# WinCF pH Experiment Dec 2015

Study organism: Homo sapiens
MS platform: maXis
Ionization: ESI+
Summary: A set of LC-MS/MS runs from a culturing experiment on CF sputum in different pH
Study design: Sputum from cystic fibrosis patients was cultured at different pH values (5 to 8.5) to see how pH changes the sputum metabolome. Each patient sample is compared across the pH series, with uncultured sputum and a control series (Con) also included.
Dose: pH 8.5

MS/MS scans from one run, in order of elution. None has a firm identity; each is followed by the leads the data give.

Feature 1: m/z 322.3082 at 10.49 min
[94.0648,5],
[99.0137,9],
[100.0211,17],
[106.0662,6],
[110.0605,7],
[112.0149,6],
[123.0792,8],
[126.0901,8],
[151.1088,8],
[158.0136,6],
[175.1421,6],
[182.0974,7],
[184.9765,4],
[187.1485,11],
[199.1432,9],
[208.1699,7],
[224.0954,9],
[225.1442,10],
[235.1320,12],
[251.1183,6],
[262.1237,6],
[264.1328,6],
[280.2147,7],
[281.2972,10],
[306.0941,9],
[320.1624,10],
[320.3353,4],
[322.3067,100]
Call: Small ions: 110.0605 C6H8NO+, 94.0648 C6H8N+.

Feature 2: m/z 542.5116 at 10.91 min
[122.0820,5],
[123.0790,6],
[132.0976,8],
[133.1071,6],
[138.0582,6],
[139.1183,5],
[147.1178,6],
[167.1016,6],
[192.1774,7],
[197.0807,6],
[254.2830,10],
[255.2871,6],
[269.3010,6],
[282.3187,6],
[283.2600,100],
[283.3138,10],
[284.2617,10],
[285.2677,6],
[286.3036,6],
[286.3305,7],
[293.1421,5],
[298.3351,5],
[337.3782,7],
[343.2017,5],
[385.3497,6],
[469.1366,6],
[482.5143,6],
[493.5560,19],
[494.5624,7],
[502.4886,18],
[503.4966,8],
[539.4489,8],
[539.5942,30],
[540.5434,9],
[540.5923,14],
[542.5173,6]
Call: Best ion formula, uncertain: C33H68NO4+.
Possible structures for C33H64O4 [M+NH4]+ (probability): 0.13 4-pentadecanoyloxyoctadecanoic acid, CCCCCCCCCCCCCCC(=O)OC(CCCCCCCCCCCCCC)CCC(=O)O; 0.06 3-pentadecanoyloxyoctadecanoic acid, CCCCCCCCCCCCCCCC(CC(=O)O)OC(=O)CCCCCCCCCCCCCC; 0.03 15-pentadecanoyloxyoctadecanoic acid, CCCCCCCCCCCCCCC(=O)OC(CCC)CCCCCCCCCCCCCC(=O)O; 0.78 other
Annotated peaks: 123.0790: C8H11O+; 254.2830: C17H36N+; 283.2600: C18H35O2+; 542.5173: precursor

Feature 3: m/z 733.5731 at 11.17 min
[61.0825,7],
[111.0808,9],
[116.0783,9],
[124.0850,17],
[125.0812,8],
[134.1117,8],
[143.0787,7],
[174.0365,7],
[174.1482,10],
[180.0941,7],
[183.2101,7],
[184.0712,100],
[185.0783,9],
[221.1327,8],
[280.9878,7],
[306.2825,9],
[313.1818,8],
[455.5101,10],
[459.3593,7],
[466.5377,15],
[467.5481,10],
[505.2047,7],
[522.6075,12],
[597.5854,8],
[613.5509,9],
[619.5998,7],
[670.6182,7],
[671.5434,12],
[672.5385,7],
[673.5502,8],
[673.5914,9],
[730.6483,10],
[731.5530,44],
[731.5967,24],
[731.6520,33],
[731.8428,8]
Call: Small ions: 125.0812 C5H9N4+, 111.0808 C7H11O+.

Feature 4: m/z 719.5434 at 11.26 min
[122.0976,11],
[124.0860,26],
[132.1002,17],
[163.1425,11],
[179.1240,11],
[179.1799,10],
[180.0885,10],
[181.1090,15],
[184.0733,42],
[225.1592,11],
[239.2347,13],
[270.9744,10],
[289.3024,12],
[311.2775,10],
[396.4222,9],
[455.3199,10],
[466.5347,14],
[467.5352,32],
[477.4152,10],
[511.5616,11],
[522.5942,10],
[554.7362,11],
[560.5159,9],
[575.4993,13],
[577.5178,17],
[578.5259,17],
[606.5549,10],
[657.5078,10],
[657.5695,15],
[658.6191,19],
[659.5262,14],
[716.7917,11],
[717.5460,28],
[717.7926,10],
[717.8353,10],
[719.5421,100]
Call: Precursor loses C2H4O2 to 659.5262, C2H8NO4P to 578.5259. Small ions: 163.1425 C7H19N2O2+, 124.0860 C6H10N3+.

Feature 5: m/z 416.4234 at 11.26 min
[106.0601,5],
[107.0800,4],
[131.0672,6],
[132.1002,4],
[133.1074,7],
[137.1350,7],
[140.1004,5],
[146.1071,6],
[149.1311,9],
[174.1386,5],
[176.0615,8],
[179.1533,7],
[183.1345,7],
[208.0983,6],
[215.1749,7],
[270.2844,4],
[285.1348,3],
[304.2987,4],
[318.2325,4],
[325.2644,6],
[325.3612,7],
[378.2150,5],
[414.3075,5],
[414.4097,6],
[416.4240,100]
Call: Best ion formula, uncertain: C29H54N+.

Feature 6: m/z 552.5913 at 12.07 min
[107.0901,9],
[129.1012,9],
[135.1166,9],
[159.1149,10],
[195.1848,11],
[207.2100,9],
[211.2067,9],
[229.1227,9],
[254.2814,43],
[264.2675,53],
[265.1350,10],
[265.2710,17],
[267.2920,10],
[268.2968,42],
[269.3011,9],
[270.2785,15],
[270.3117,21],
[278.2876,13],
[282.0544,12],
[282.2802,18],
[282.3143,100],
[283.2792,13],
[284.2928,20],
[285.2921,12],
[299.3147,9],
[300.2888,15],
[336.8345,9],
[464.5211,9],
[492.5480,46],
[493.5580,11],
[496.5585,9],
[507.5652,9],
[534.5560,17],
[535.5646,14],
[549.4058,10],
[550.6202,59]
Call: Precursor loses NH3 to 535.5646. Small ions: 135.1166 C10H15+.

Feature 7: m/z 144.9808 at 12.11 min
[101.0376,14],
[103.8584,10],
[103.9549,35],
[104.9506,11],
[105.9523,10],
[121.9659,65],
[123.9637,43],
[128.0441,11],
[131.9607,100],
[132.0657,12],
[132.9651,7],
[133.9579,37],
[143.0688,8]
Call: Likely inorganic or metal-containing ion.

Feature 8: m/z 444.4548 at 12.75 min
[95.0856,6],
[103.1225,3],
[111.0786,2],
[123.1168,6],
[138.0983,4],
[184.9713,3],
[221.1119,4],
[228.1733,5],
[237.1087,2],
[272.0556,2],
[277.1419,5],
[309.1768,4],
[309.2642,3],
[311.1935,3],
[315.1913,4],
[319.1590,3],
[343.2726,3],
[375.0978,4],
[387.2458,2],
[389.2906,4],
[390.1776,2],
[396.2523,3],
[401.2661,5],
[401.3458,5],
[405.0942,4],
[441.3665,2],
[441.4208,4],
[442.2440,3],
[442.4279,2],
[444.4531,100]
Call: Best ion formula, uncertain: C31H58N+.

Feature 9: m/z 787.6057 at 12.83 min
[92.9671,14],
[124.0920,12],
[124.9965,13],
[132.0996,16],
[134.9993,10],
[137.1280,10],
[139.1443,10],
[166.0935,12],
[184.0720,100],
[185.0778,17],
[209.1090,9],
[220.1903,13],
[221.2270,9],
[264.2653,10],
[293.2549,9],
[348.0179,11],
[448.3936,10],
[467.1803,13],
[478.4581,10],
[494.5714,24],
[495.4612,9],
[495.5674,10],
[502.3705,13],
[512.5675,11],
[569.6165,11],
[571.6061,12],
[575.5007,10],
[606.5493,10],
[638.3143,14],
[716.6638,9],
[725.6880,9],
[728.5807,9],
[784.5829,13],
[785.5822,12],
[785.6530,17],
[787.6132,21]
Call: A weak lead: SM 42:6;O2, C47H85N2O6P, [M+H-H2O]+.

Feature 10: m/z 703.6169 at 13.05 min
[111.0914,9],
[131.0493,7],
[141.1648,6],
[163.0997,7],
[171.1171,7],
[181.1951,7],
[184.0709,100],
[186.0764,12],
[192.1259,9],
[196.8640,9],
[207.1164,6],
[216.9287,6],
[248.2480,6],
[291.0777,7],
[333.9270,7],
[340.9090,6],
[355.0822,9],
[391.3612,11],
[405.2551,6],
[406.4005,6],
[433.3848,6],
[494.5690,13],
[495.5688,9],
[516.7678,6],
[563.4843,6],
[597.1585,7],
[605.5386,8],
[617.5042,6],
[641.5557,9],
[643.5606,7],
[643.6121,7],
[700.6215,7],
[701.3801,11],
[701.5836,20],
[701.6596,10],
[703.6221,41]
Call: Small ions: 171.1171 C13H15+, 111.0914 C6H11N2+.
